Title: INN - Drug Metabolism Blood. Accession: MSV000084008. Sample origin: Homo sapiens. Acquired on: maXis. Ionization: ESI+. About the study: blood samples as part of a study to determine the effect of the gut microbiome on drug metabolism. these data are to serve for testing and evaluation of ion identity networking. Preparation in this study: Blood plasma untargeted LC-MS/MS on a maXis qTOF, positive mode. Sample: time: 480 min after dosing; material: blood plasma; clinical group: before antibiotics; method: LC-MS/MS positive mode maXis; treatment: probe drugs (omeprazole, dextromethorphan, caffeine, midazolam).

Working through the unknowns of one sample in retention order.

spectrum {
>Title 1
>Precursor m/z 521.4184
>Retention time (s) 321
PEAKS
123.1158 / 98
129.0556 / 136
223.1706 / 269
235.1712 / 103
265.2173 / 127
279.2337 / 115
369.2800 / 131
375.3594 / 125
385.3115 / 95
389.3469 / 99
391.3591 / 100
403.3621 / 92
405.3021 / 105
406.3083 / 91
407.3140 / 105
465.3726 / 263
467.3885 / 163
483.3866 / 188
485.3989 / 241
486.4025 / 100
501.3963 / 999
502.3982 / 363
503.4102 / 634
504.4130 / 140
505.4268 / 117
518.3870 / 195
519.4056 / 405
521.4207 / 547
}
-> Tentative composition C32H57O5+. This scan alone may not settle the call.
Assigned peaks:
  521.4207 C32H57O5+ precursor
  503.4102 C32H55O4+ loss of H2O
  485.3989 C32H53O3+ loss of 2 H2O
  467.3885 C32H51O2+ loss of 3 H2O
  407.3140 C25H43O4+ loss of C7H14O
  405.3021 C25H41O4+ loss of C7H16O
  391.3591 C26H47O2+ loss of C6H10O3
  375.3594 C26H47O+ loss of C6H10O4
  279.2337 C18H31O2+
  265.2173 C17H29O2+
  235.1712 C15H23O2+
  223.1706 C14H23O2+
  129.0556 C6H9O3+
  123.1158 C9H15+

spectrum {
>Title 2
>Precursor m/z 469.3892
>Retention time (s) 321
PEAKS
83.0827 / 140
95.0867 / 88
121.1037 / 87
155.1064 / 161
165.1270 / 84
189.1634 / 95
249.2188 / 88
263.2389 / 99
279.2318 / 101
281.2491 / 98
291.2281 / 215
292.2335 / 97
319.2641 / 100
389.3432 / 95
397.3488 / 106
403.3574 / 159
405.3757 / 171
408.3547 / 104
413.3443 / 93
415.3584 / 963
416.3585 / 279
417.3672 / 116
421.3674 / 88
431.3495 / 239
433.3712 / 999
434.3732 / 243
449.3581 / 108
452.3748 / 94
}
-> Tentative composition C28H53O5+.
Assigned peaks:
  433.3712 C28H49O3+ loss of 2 H2O
  421.3674 C27H49O3+ loss of CH4O2
  415.3584 C28H47O2+ loss of 3 H2O
  405.3757 C27H49O2+ loss of CH2O2 + H2O
  403.3574 C27H47O2+ loss of CH6O3
  397.3488 C28H45O+ loss of H8O4
  389.3432 C26H45O2+ loss of C2H8O3
  281.2491 C18H33O2+ loss of C10H20O3
  279.2318 C18H31O2+ loss of C10H22O3
  263.2389 C18H31O+
  249.2188 C17H29O+
  189.1634 C14H21+
  165.1270 C11H17O+
  155.1064 C9H15O2+
  95.0867 C7H11+

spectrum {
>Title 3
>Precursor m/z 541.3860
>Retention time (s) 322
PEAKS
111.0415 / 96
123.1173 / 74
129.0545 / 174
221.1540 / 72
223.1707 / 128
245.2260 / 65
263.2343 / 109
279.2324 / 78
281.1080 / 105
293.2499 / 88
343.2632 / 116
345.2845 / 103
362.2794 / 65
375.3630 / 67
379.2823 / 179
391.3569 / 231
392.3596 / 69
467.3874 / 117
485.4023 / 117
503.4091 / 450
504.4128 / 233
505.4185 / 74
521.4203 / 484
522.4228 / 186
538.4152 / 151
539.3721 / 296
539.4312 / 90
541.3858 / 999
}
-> Neutral losses: C2H2O3 to 467.3874. Small ions: 123.1173 C9H15+.
